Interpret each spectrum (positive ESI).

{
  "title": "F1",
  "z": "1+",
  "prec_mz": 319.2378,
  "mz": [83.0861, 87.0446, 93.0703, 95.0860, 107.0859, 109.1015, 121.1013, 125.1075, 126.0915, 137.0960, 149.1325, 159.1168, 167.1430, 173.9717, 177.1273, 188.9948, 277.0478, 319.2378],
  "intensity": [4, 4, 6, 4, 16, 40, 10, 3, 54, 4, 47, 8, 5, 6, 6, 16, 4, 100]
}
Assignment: Tentative composition C19H31N2O2+. Confidence 0.83. Retention 8.8 min.

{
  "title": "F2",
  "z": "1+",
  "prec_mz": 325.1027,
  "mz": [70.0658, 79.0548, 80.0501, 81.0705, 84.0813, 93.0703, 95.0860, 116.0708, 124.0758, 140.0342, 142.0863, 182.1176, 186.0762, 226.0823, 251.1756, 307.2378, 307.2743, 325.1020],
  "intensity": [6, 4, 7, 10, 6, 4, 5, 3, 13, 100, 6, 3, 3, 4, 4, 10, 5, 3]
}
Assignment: Tentative composition C14H17N2O7+. Confidence 0.68. Retention 8.9 min.

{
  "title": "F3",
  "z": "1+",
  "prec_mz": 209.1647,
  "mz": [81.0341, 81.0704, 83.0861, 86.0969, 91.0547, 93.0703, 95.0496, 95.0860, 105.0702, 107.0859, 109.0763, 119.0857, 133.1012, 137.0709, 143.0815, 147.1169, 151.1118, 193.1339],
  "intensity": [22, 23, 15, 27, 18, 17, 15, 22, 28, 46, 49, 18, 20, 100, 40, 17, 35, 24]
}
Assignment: Tentative composition C12H21N2O+. Another ion of the same compound would help confirm this. Confidence 0.68. Retention 9.3 min.

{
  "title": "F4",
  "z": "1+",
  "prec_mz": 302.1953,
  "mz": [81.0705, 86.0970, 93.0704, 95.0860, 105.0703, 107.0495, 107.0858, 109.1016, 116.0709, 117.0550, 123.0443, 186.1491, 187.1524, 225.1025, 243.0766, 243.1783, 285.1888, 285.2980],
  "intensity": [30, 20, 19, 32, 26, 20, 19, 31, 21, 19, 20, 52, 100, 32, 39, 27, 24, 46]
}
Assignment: Tentative composition C15H28NO5+. A better scan would help confirm this. Confidence 0.60. Retention 9.3 min.

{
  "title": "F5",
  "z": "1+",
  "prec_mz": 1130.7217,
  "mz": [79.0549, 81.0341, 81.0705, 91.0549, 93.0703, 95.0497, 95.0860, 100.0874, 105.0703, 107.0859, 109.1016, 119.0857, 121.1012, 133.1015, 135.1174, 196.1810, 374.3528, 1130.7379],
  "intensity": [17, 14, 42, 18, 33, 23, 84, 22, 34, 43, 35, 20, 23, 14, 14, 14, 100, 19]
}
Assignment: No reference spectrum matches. Formula: undetermined. Small ions: 121.1012 C9H13+, 109.1016 C8H13+, 107.0859 C8H11+, 105.0703 C8H9+, 100.0874 C4H10N3+, 95.0860 C7H11+, 95.0497 C6H7O+, 93.0703 C7H9+. Retention 9.5 min.

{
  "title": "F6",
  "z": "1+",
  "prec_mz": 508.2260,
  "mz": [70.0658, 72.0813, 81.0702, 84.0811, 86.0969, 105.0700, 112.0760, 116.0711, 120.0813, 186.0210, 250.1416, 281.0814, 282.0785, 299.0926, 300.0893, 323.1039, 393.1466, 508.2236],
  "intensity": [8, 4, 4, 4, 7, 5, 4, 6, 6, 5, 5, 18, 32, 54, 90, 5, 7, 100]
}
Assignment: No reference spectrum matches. Formula: undetermined. Small ions: 120.0813 C8H10N+, 116.0711 C5H10NO2+, 105.0700 C8H9+, 86.0969 C5H12N+. Retention 9.5 min.

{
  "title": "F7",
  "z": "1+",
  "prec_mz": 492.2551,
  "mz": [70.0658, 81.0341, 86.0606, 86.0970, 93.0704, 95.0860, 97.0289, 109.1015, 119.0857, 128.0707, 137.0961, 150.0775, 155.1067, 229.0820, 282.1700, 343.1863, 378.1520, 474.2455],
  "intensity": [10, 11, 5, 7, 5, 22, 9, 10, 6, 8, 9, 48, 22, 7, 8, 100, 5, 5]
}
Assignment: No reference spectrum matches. Formula: undetermined. Small ions: 155.1067 C9H15O2+, 150.0775 C6H8N5+, 137.0961 C9H13O+, 128.0707 C6H10NO2+, 109.1015 C8H13+, 97.0289 C5H5O2+, 95.0860 C7H11+, 81.0341 C5H5O+. Retention 8.8 min.

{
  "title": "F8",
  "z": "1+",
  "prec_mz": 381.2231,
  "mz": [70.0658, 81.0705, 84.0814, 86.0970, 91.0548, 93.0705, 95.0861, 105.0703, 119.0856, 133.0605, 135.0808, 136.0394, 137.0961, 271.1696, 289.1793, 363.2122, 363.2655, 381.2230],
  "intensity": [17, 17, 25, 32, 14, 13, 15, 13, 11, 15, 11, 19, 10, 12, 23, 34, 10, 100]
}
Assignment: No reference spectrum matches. Formula candidates: C16H33N2O8+, score 0.70. If right, neutral C16H32N2O8, [M+H]+. Mass differences fit H2O to 363.2122. Small ions: 135.0808 C9H11O+, 119.0856 C9H11+, 105.0703 C8H9+, 95.0861 C7H11+, 93.0705 C7H9+, 91.0548 C7H7+, 86.0970 C5H12N+, 84.0814 C5H10N+. Commonly read as 91.0548 (benzyl or tropylium), 86.0970 (leucine or isoleucine immonium), 84.0814 (lysine or pipecolate immonium), though other structures fit. Retention 8.8 min.

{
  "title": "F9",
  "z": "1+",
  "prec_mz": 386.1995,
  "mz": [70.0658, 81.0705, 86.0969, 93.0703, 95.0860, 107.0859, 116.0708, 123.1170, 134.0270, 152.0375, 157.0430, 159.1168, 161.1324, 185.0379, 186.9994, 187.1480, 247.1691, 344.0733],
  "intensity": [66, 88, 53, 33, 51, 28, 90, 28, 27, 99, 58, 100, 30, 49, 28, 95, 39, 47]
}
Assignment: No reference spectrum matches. Formula candidates: C19H32NO5S+, score 0.50. Small ions: 161.1324 C12H17+, 159.1168 C12H15+, 123.1170 C9H15+, 116.0708 C5H10NO2+, 95.0860 C7H11+, 93.0703 C7H9+, 86.0969 C5H12N+, 81.0705 C6H9+. Commonly read as 86.0969 (leucine or isoleucine immonium), though other structures fit. Retention 9.1 min.

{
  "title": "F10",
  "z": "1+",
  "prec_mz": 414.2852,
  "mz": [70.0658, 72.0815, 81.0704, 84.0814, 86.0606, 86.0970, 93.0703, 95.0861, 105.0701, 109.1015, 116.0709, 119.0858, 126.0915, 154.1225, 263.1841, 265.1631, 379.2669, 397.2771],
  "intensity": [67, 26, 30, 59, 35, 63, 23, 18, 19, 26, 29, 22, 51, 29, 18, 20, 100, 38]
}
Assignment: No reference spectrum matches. Formula: undetermined. Small ions: 154.1225 C9H16NO+, 126.0915 C7H12NO+, 116.0709 C5H10NO2+, 109.1015 C8H13+, 86.0970 C5H12N+, 86.0606 C4H8NO+, 84.0814 C5H10N+, 81.0704 C6H9+. Commonly read as 86.0970 (leucine or isoleucine immonium), 84.0814 (lysine or pipecolate immonium), though other structures fit. Retention 8.8 min.

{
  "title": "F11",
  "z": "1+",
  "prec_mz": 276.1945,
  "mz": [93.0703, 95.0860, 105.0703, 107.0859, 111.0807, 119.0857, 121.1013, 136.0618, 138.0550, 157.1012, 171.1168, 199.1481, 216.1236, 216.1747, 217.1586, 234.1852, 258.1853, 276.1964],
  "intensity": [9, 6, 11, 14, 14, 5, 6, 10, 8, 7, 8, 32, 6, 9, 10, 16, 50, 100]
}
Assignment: Tentative composition C17H26NO2+. Confidence 0.76. Retention 8.9 min.
Ranked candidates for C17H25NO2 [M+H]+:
CC(=O)N1CC23C=CC(CC2CC12CCCCCC2)O3 (13%)
something else (87%)

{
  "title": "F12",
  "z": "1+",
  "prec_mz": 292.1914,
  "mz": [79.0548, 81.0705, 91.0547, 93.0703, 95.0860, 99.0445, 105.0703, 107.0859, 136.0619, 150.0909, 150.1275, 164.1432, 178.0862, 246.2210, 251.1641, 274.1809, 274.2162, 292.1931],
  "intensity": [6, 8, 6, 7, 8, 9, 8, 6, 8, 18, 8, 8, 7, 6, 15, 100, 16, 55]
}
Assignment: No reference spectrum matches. Formula candidates: C17H26NO3+, score 0.88. If right, neutral C17H25NO3, [M+H]+. Under C17H26NO3+: fragments: 274.1809 C17H24NO2+, 251.1641 C15H23O3+, 150.0909 C9H12NO+, 99.0445 C5H7O2+. Mass differences fit H2O to 274.1809. Retention 9.1 min.

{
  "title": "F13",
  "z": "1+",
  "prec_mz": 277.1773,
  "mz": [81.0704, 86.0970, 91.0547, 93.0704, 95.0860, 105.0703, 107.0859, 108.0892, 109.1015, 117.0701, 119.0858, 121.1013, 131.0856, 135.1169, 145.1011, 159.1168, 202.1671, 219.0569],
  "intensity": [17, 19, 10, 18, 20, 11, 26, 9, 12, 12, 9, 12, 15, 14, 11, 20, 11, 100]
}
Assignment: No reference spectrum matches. Formula: undetermined. Small ions: 135.1169 C10H15+, 121.1013 C9H13+, 109.1015 C8H13+, 107.0859 C8H11+, 95.0860 C7H11+, 93.0704 C7H9+, 86.0970 C5H12N+, 81.0704 C6H9+. Commonly read as 86.0970 (leucine or isoleucine immonium), though other structures fit. Retention 9.8 min.

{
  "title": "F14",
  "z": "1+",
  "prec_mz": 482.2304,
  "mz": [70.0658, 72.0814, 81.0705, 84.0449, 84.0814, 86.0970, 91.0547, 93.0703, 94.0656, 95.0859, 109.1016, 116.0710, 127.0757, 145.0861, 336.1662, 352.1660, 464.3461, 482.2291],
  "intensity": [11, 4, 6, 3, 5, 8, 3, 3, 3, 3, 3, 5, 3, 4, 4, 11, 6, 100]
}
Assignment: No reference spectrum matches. Formula: undetermined. Small ions: 145.0861 C7H13O3+, 127.0757 C7H11O2+, 116.0710 C5H10NO2+, 95.0859 C7H11+, 94.0656 C6H8N+, 86.0970 C5H12N+, 84.0814 C5H10N+, 81.0705 C6H9+. Commonly read as 86.0970 (leucine or isoleucine immonium), 84.0814 (lysine or pipecolate immonium), though other structures fit. Retention 9.1 min.

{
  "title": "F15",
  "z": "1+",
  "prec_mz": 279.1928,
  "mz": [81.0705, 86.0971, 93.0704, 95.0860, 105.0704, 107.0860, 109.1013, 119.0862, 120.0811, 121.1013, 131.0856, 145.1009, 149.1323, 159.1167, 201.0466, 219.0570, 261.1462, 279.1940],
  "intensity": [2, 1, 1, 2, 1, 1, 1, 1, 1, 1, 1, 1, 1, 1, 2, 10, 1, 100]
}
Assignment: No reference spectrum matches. Formula: undetermined. Small ions: 109.1013 C8H13+, 95.0860 C7H11+. Retention 9.7 min.

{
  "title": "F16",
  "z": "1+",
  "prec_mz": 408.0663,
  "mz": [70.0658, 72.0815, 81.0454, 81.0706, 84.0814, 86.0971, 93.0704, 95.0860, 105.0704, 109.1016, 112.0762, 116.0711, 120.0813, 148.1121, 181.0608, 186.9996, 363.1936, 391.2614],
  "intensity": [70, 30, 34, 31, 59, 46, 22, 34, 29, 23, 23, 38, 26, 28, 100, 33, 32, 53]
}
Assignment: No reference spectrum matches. Formula: undetermined. Small ions: 148.1121 C10H14N+, 120.0813 C8H10N+, 116.0711 C5H10NO2+, 112.0762 C6H10NO+, 109.1016 C8H13+, 105.0704 C8H9+, 95.0860 C7H11+, 93.0704 C7H9+. Commonly read as 120.0813 (phenylalanine immonium), though other structures fit. Retention 9.0 min.

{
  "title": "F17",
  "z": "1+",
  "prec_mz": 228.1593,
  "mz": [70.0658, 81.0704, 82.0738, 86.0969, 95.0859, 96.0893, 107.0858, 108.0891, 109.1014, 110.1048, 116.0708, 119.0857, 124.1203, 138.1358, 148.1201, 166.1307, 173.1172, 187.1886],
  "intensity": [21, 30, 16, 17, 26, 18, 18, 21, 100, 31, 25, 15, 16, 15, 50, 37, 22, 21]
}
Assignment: Assigned ions: 116.0708 C5H10NO2+, 109.1014 C8H13+, 95.0859 C7H11+, 81.0704 C6H9+. Composition C12H22NO3+; not identified further. Much of the strong signal is not assigned to this ion. Retention 9.0 min.

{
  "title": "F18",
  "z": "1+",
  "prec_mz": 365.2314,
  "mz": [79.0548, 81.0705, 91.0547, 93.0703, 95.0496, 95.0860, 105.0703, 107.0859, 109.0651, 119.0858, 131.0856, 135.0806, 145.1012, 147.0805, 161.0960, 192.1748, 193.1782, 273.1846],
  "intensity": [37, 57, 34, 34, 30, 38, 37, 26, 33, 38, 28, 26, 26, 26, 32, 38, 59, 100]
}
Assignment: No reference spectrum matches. Formula: undetermined. Small ions: 161.0960 C11H13O+, 119.0858 C9H11+, 109.0651 C7H9O+, 105.0703 C8H9+, 95.0860 C7H11+, 95.0496 C6H7O+, 93.0703 C7H9+, 91.0547 C7H7+. Commonly read as 91.0547 (benzyl or tropylium), though other structures fit. Retention 8.9 min.

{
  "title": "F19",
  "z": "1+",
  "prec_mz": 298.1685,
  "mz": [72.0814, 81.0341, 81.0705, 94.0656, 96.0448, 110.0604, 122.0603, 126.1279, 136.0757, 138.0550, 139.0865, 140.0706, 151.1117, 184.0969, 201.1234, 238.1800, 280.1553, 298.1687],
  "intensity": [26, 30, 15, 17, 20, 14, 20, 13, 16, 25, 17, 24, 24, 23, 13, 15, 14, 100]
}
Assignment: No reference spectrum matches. Formula: undetermined. Small ions: 151.1117 C10H15O+, 139.0865 C7H11N2O+, 136.0757 C8H10NO+, 122.0603 C7H8NO+, 96.0448 C5H6NO+, 94.0656 C6H8N+, 81.0705 C6H9+, 81.0341 C5H5O+. Commonly read as 136.0757 (tyrosine immonium), though other structures fit. Retention 9.1 min.

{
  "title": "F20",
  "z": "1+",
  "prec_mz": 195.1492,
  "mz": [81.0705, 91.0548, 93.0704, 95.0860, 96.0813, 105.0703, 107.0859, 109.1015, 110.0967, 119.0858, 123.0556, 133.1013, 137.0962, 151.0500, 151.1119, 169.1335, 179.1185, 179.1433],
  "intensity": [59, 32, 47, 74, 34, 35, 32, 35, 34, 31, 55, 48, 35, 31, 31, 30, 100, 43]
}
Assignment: Composition C11H19N2O+; not identified further. A better scan would help confirm this. Confidence 0.95. Retention 9.0 min.

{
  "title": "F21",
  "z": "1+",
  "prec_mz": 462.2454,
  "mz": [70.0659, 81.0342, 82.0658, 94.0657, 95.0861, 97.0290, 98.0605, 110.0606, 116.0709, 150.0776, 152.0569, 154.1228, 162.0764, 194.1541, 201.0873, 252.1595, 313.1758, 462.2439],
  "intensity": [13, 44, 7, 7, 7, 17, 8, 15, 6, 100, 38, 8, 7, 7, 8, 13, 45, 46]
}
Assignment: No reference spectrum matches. Formula: undetermined. Small ions: 162.0764 C6H12NO4+, 154.1228 C9H16NO+, 150.0776 C6H8N5+, 110.0606 C6H8NO+, 98.0605 C5H8NO+, 97.0290 C5H5O2+, 95.0861 C7H11+, 94.0657 C6H8N+. Retention 9.8 min.

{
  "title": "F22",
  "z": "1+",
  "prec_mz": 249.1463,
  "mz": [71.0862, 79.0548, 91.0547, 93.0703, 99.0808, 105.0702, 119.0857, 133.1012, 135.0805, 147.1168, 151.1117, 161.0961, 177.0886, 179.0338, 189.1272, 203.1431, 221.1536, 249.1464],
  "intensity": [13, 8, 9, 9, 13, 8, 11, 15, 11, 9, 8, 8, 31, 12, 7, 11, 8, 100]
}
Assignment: Tentative composition C13H22NaO3+. Another ion of the same compound would help confirm this. Confidence 0.72. Retention 9.4 min.

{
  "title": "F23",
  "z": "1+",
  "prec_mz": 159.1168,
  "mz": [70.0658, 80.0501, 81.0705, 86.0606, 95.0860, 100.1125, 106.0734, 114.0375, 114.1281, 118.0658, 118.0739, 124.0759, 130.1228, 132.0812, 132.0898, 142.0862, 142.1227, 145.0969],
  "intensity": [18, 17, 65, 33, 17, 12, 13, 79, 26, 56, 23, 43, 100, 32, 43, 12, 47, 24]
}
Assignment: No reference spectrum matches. Formula: undetermined. Mass differences fit C6H6 to 81.0705. Small ions: 95.0860 C7H11+, 81.0705 C6H9+. Retention 9.3 min.

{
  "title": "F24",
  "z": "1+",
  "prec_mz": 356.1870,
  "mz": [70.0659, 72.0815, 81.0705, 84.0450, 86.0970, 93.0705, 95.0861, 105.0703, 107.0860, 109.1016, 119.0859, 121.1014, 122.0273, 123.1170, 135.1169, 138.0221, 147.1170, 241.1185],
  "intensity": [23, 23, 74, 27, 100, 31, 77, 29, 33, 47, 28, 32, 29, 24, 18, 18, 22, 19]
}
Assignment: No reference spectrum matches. Formula: undetermined. Small ions: 121.1014 C9H13+, 119.0859 C9H11+, 109.1016 C8H13+, 107.0860 C8H11+, 105.0703 C8H9+, 95.0861 C7H11+, 93.0705 C7H9+, 86.0970 C5H12N+. Commonly read as 86.0970 (leucine or isoleucine immonium), though other structures fit. Retention 9.4 min.

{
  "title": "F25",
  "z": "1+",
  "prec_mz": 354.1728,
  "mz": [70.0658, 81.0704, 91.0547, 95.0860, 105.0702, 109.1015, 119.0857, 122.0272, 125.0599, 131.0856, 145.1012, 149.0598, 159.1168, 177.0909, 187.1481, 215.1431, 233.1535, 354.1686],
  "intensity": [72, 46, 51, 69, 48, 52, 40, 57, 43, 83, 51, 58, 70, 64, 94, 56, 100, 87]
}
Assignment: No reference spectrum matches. Formula candidates: C18H28NO4S+, score 0.89. Small ions: 159.1168 C12H15+, 145.1012 C11H13+, 131.0856 C10H11+, 109.1015 C8H13+, 105.0702 C8H9+, 95.0860 C7H11+, 91.0547 C7H7+, 81.0704 C6H9+. Commonly read as 91.0547 (benzyl or tropylium), though other structures fit. Retention 8.7 min.

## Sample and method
Organism or sample type: Streptomyces clavuligerus
Mass spectrometer: Q Exactive
Genotype: nocE overexpression
Extract: methanol
Study: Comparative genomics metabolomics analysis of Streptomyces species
